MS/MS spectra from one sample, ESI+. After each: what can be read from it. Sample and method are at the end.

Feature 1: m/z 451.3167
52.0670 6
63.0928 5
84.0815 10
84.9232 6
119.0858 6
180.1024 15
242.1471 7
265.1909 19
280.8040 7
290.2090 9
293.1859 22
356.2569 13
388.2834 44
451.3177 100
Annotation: Low-mass fragments fit 119.0858 C9H11+, 84.0815 C5H10N+. Commonly read as 84.0815 (lysine or pipecolate immonium), though other structures fit. No formula scored well. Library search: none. Retention 5.1 min.

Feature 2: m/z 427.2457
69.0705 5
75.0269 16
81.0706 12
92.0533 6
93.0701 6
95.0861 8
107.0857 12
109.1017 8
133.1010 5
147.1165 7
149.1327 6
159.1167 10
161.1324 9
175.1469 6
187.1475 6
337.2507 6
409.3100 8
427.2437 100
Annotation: Best ion formula, uncertain: C24H36NaO5+. This ion alone may not settle the call. Retention 5.1 min.
Peak assignments: 69.0705: C5H9+; 81.0706: C6H9+; 93.0701: C7H9+; 95.0861: C7H11+; 107.0857: C8H11+; 109.1017: C8H13+; 133.1010: C10H13+; 147.1165: C11H15+; 149.1327: C11H17+; 159.1167: C12H15+; 161.1324: C12H17+; 187.1475: C14H19+; 337.2507: C22H34NaO+ loss of C2H2O4; 427.2437: C24H36NaO5+ (precursor)

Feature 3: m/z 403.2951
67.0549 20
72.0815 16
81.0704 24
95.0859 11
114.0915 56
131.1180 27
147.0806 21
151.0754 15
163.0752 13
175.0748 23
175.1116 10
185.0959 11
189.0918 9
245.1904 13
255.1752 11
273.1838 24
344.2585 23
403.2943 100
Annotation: Best ion formula, uncertain: C24H39N2O3+. Retention 5.3 min.
Peak assignments: 67.0549: C5H7+; 72.0815: C4H10N+; 81.0704: C6H9+; 95.0859: C7H11+; 114.0915: C6H12NO+; 131.1180: C6H15N2O+; 147.0806: C10H11O+; 151.0754: C9H11O2+; 163.0752: C10H11O2+; 175.0748: C11H11O2+; 175.1116: C12H15O+; 185.0959: C13H13O+; 189.0918: C12H13O2+; 245.1904: C17H25O+; 255.1752: C18H23O+; 344.2585: C22H34NO2+ loss of C2H5NO; 403.2943: C24H39N2O3+ (precursor)

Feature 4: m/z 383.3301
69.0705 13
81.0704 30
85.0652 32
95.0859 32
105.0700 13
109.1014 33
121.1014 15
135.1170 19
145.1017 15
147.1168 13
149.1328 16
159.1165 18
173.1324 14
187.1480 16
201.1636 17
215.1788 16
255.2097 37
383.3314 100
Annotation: C27H43O+; most likely C27H46O3 as [M+H-2H2O]+. No structure assigned. Class: Steroids and steroid derivatives. Retention 5.5 min.
Peak assignments: 69.0705: C5H9+; 81.0704: C6H9+; 85.0652: C5H9O+; 95.0859: C7H11+; 105.0700: C8H9+; 109.1014: C8H13+; 121.1014: C9H13+; 135.1170: C10H15+; 145.1017: C11H13+; 147.1168: C11H15+; 149.1328: C11H17+; 159.1165: C12H15+; 173.1324: C13H17+; 187.1480: C14H19+; 201.1636: C15H21+; 215.1788: C16H23+; 383.3314: C27H43O+ (precursor)

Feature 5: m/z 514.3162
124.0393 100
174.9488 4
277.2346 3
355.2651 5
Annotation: Best ion formula, uncertain: C30H44NO6+. Class: Steroids and steroid derivatives. Retention 5.8 min.
Peak assignments: 124.0393: C6H6NO2+

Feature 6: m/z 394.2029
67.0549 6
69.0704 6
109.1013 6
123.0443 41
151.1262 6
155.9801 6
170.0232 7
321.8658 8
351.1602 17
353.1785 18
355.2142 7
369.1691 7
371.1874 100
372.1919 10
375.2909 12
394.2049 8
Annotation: Low-mass fragments fit 123.0443 C7H7O2+, 109.1013 C8H13+, 69.0704 C5H9+, 67.0549 C5H7+. No formula scored well. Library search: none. Retention 7.2 min.

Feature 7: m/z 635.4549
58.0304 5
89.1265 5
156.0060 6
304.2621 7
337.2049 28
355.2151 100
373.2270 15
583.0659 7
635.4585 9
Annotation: Tentative formulas, best first: C34H69O6P2+, score 0.35. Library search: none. Retention 7.2 min.

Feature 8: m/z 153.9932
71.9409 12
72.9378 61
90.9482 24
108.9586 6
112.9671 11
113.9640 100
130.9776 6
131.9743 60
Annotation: Likely inorganic or metal-containing ion. Retention 11.9 min.

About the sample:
Source: Rattus norvegicus
Acquired on: Q Exactive
Treatment: prebiotic diet (GOS and polydextrose)
Material: feces
Time: time point 1
Latitude and longitude as deposited: 42.06 N, 87.67 W
Extract: methanol-water methanol-water (1:1)
Strain: Sprague Dawley
Method: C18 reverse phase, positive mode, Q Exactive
Title: ONR Primary - Stool and Plasma
